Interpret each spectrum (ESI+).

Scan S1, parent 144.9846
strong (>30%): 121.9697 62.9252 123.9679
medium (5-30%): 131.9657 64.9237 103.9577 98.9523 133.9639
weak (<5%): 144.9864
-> Likely inorganic or metal-containing ion. Estimated probability 0.80. Observed at 881 s.

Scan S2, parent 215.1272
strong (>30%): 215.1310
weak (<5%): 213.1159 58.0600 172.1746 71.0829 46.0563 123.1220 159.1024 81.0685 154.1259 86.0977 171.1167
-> Low-mass fragments fit 86.0977 C5H12N+. Observed at 857 s.

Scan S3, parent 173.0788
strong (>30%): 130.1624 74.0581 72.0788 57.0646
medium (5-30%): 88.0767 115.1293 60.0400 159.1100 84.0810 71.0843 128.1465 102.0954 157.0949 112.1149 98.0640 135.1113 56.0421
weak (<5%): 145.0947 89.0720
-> Low-mass fragments fit 71.0843 C5H11+. Observed at 882 s.

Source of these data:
Organism: Taonia atomaria
Instrument: LCMS-qTOF
Preparation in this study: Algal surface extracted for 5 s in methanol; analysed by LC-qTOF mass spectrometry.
Material: algal surface extract
Extract: methanol, 5 s surface dip
Title: Taonia atomaria EMPREINTES project
